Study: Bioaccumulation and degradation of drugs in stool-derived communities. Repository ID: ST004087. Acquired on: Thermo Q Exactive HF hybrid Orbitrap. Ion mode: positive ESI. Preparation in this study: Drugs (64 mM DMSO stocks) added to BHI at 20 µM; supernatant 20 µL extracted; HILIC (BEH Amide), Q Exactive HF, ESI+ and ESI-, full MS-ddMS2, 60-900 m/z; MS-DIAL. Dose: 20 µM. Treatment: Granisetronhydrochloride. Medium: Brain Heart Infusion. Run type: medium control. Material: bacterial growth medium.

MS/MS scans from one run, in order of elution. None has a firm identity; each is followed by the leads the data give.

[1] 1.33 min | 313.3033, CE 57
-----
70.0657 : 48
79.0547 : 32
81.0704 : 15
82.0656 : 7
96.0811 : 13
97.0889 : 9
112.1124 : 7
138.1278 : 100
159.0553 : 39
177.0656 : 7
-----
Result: By mass alone: 112.1124 C7H14N+, 96.0811 C6H10N+, 82.0656 C5H8N+, 81.0704 C6H9+, 79.0547 C6H7+, 70.0657 C4H8N+. The spectrum may be mixed.

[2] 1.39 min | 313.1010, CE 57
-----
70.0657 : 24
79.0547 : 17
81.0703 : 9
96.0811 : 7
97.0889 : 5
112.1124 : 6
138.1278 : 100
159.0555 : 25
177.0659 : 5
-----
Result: Ranked ion formulas (unconfirmed): C17H17N2O2S+, score 0.14. By mass alone: 159.0555 C9H7N2O+, 112.1124 C7H14N+, 96.0811 C6H10N+, 81.0703 C6H9+, 79.0547 C6H7+, 70.0657 C4H8N+. The spectrum may be mixed.

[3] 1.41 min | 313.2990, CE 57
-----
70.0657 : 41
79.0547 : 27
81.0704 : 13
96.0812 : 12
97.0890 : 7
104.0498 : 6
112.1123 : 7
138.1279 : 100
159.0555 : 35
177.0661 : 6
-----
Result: By mass alone: 112.1123 C7H14N+, 104.0498 C7H6N+, 96.0812 C6H10N+, 81.0704 C6H9+, 79.0547 C6H7+, 70.0657 C4H8N+.

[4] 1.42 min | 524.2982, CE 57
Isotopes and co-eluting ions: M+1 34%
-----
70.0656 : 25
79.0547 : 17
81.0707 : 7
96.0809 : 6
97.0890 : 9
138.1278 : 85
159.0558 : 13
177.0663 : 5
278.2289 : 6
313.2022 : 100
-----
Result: By mass alone: 138.1278 C9H16N+, 96.0809 C6H10N+, 79.0547 C6H7+, 70.0656 C4H8N+.

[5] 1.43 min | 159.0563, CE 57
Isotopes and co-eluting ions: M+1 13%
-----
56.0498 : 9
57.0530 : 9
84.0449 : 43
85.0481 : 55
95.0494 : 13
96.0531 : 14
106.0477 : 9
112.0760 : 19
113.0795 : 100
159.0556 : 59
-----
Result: By mass alone: 95.0494 C6H7O+.

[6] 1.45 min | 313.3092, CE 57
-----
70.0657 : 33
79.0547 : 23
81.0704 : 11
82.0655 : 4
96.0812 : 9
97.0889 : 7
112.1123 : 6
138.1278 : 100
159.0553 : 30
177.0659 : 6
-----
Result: By mass alone: 112.1123 C7H14N+, 96.0812 C6H10N+, 81.0704 C6H9+, 79.0547 C6H7+, 70.0657 C4H8N+. The spectrum may be mixed.

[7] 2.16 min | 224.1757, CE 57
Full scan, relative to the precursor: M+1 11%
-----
121.0760 : 12 C7H9N2+
133.0762 : 11
134.0841 : 14 C8H10N2+•
147.0919 : 11 C9H11N2+ (loss of C3H11NO)
165.1024 : 24 C9H13N2O+ (loss of C3H9N)
177.1385 : 9 C11H17N2+ (loss of CH5NO)
189.1384 : 32 C12H17N2+ (loss of H2O + NH3)
206.1643 : 11
207.1493 : 63 C12H19N2O+ (loss of NH3)
224.1761 : 100 C12H22N3O+ precursor
-----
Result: C12H22N3O+; most likely C12H21N3O as [M+H]+. No structure assigned.
